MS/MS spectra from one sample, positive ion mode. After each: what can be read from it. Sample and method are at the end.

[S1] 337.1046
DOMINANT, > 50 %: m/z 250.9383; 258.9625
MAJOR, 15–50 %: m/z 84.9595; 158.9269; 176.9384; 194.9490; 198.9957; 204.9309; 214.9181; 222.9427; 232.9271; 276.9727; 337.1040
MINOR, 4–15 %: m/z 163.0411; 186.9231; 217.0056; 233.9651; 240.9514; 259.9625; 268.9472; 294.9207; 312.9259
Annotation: Best ion formula, uncertain: C18H18NaO5+. Another ion of the same compound would help confirm this. Much of the strong signal is not assigned to this ion. tR 0.0 min.

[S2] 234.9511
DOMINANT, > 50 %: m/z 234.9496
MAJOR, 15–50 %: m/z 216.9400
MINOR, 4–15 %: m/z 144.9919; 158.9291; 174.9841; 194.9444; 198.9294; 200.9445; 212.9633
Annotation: Likely inorganic or metal-containing ion. Confidence 0.80. tR 0.1 min.

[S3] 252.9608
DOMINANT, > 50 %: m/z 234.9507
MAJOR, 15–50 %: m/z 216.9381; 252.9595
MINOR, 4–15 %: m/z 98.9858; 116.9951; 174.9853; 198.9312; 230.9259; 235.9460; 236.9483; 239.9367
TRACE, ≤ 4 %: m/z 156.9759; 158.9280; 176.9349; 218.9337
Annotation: Likely inorganic or metal-containing ion. Confidence 0.80. tR 0.1 min.

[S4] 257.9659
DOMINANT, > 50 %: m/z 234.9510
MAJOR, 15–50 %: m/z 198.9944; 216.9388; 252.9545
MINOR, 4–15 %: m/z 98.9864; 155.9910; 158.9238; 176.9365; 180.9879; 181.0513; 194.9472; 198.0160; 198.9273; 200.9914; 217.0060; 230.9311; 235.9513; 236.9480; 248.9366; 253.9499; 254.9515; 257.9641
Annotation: Likely inorganic or metal-containing ion. Confidence 0.80. tR 0.1 min.

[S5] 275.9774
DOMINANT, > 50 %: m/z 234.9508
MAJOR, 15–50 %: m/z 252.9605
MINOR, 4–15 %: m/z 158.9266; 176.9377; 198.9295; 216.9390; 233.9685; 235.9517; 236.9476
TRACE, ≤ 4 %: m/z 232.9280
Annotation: Likely inorganic or metal-containing ion. Confidence 0.80. tR 0.1 min.

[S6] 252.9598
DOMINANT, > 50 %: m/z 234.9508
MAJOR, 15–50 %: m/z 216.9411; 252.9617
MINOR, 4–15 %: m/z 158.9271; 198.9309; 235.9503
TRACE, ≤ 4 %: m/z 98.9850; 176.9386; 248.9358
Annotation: Likely inorganic or metal-containing ion. Confidence 0.80. tR 0.2 min.

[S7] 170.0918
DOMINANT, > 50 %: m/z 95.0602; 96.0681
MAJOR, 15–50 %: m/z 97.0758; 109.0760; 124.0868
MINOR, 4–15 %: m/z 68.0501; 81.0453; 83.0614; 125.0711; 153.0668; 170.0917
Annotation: Likely 3-methylhistidine, Cn1cncc1CC(N)C(=O)O (C7H11N3O2, [M+H]+). Confidence 0.75. tR 0.2 min.
Candidates for C7H11N3O2 [M+H]+, with the chance of each: 3-methylhistidine, Cn1cncc1CC(N)C(=O)O 75%; 1-Methyl-L-histidine, Cn1cnc(CC(N)C(=O)O)c1 5%; none of these 20%
Fragment ions: 68.0501: C4H6N+ (C3H6N2O2 lost); 81.0453: C4H5N2+ (piece *c1cncn1C); 83.0614: C4H7N2+ (piece *c1cncn1C); 95.0602: C5H7N2+ (piece *Cc1cncn1C); 97.0758: C5H9N2+ (piece *Cc1cncn1C); 109.0760: C6H9N2+ (CH3NO2 lost); 124.0868: C6H10N3+ (CH2O2 lost); 125.0711: C6H9N2O+ (CH3NO lost); 153.0668: C7H9N2O2+ (NH3 lost); 170.0917: precursor

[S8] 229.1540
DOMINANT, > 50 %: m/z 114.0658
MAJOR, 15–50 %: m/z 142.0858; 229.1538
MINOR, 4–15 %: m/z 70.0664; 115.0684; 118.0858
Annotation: Best ion formula, uncertain: C11H21N2O3+. This scan alone may not settle the call. Confidence 0.72. tR 0.3 min.
Fragment ions: 70.0664: C4H8N+ (C7H13NO3 lost); 118.0858: C5H12NO2+ (C6H9NO lost); 142.0858: C7H12NO2+ (C4H9NO lost); 229.1538: precursor

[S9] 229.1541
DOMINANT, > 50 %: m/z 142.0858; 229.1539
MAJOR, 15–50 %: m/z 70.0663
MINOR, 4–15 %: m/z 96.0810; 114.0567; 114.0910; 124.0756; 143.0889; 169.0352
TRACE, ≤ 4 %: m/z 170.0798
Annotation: [M]+ of C11H21N2O3; best candidate, uncertain: Tmap, CC(C(=O)N1CCCC1C(=O)[O-])[N+](C)(C)C. Confidence 0.68. tR 0.3 min.
Candidates, with the chance of each: Tmap, CC(C(=O)N1CCCC1C(=O)[O-])[N+](C)(C)C as [M]+ 68%; C[N+](C)(C)CCC(=O)N1CCCC1C(=O)O as [M]+ (in silico) 3%; none of these 29%
Fragment ions: 70.0663: C4H8N+ (C7H13NO3 lost); 96.0810: C6H10N+ (C5H11NO3 lost); 114.0910: C6H12NO+ (C5H9NO2 lost); 124.0756: C7H10NO+ (C4H11NO2 lost); 142.0858: C7H12NO2+ (C4H9NO lost); 229.1539: precursor

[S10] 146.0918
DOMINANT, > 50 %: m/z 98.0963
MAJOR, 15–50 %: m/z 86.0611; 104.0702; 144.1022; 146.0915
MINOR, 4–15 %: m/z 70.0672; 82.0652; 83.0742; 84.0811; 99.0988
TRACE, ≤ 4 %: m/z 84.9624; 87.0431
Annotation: C5H12N3O2+; most likely C5H11N3O2 as [M+H]+. No structure assigned. Much of the strong signal is not assigned to this ion. tR 0.3 min.

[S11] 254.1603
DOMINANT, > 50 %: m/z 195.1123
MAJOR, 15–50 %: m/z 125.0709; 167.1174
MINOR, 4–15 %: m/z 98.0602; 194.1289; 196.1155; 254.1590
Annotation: Tentatively Verpacamide A, NC(N)=NCCCC1NC(=O)C2CCCN2C1=O or a related isomer (C11H19N5O2, [M+H]+). Likely class: Carboxylic acids and derivatives. Confidence 0.59. tR 0.4 min.
Candidates for C11H19N5O2 [M+H]+, with the chance of each: Verpacamide A, NC(N)=NCCCC1NC(=O)C2CCCN2C1=O 59%; none of these 41%
Fragment ions: 98.0602: C5H8NO+ (C6H12N4O lost); 125.0709: C6H9N2O+ (C5H11N3O lost); 167.1174: C9H15N2O+ (C2H5N3O lost); 194.1289: C10H16N3O+ (CH4N2O lost); 195.1123: C10H15N2O2+ (CH5N3 lost); 254.1590: precursor

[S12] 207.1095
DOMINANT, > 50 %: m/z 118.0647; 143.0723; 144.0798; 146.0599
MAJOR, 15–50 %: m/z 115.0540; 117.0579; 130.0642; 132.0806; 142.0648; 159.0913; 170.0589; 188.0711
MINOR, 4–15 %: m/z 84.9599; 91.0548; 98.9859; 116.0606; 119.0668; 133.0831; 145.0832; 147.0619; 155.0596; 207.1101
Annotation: Ion formula C9H16N2NaO2+; adduct and structure open. Another ion of the same compound would help confirm this. Much of the strong signal is not assigned to this ion. tR 0.8 min.

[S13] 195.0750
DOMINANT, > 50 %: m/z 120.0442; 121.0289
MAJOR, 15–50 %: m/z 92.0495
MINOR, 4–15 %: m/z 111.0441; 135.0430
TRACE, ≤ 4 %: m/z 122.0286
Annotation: Likely 4-Aminohippuric acid, Nc1ccc(C(=O)NCC(=O)O)cc1 (C9H10N2O3, [M+H]+). Likely class: Benzene and substituted derivatives. Confidence 0.82. tR 0.8 min.
Candidates for C9H10N2O3 [M+H]+, with the chance of each: 4-Aminohippuric acid, Nc1ccc(C(=O)NCC(=O)O)cc1 82%; none of these 18%
Fragment ions: 92.0495: C6H6N+ (piece *c1ccc(N)cc1); 111.0441: C6H7O2+ (C3H4N2O lost); 120.0442: C7H6NO+ (piece *C(=O)c1ccc(N)cc1); 121.0289: C7H5O2+ (C2H6N2O lost); 135.0430: C8H7O2+ (CH4N2O lost)

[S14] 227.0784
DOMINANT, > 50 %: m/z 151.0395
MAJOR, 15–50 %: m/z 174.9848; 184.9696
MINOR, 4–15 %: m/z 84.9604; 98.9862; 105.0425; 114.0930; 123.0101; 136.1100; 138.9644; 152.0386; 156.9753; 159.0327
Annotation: Best ion formula, uncertain: C11H12N2NaO2+. Another ion of the same compound would help confirm this. Much of the strong signal is not assigned to this ion. tR 0.9 min.

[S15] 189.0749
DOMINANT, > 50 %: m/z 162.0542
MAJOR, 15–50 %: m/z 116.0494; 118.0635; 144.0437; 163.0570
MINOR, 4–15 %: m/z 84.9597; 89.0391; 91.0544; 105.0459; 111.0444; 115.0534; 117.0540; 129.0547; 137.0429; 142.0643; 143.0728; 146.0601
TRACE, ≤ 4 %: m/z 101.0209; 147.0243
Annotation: Best ion formula, uncertain: C11H10NO2+. The selected precursor is its M+1 isotope peak. Confidence 0.88. tR 1.1 min.

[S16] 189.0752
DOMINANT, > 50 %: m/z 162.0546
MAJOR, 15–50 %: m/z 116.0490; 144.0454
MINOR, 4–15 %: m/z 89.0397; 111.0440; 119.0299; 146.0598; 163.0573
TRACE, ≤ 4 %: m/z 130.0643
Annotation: Best ion formula, uncertain: C11H10NO2+. The selected precursor is its M+1 isotope peak. Confidence 0.80. tR 1.1 min.

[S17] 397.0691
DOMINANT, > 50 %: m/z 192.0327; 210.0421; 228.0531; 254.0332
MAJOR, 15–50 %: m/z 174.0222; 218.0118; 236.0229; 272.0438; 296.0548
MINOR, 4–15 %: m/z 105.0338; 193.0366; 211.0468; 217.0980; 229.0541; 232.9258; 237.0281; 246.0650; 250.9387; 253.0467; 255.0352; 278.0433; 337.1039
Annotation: Tentative formulas, best first: C16H17N2O8S+ (97% of fragment height). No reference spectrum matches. tR 1.5 min.

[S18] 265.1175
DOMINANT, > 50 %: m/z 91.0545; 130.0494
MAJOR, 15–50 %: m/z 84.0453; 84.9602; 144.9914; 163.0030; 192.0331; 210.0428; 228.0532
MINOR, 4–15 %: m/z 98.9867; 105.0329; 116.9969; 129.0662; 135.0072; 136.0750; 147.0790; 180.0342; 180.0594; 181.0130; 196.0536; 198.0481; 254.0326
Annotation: [M+H]+ of C13H16N2O4; best candidate, uncertain: Phenylacetylglutamine, NC(=O)CCC(NC(=O)Cc1ccccc1)C(=O)O. Likely class: Carboxylic acids and derivatives. Confidence 0.56. tR 1.5 min.
Candidates for C13H16N2O4 [M+H]+, with the chance of each: Phenylacetylglutamine, NC(=O)CCC(NC(=O)Cc1ccccc1)C(=O)O 56%; none of these 44%
Fragment ions: 84.0453: C4H6NO+ (C9H11NO3 lost); 91.0545: C7H7+ (C6H10N2O4 lost); 105.0329: C7H5O+ (C6H12N2O3 lost); 129.0662: C5H9N2O2+ (C8H8O2 lost); 130.0494: C5H8NO3+ (C8H9NO lost); 136.0750: C8H10NO+ (C5H7NO3 lost); 147.0790: C10H11O+ (C3H6N2O3 lost)

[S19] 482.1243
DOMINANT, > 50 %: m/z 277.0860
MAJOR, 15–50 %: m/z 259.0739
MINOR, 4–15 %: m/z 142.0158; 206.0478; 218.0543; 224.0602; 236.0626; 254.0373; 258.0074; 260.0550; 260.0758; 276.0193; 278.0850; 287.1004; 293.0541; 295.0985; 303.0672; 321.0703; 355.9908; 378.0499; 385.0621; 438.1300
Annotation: Tentative formulas, best first: C23H25NNaO7S+ (100% of fragment height). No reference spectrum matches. tR 1.7 min.

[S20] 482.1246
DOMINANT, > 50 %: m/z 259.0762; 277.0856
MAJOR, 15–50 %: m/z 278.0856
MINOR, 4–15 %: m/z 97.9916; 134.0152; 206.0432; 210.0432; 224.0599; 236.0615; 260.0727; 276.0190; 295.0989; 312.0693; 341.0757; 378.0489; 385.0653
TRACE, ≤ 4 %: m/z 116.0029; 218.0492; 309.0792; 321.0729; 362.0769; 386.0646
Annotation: Tentative formulas, best first: C21H25NO10P+ (100% of fragment height). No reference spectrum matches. tR 1.7 min.

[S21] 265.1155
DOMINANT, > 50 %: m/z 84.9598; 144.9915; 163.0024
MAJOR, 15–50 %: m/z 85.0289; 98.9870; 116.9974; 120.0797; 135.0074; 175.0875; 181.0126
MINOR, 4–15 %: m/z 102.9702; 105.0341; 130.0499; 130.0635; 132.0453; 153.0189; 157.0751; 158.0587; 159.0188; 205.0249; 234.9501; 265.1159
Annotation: Best ion formula, uncertain: C13H17N2O4+. Much of the strong signal is not assigned to this ion. tR 2.1 min.

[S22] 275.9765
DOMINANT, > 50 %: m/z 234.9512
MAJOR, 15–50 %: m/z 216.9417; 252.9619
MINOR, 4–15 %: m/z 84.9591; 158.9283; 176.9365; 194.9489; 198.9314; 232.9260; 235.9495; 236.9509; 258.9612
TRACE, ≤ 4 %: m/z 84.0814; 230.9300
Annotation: Likely inorganic or metal-containing ion. Confidence 0.80. tR 2.3 min.

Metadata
Organism: Homo sapiens
MS platform: impact
Clinical group: type 1 diabetes
Material: Urine
Method: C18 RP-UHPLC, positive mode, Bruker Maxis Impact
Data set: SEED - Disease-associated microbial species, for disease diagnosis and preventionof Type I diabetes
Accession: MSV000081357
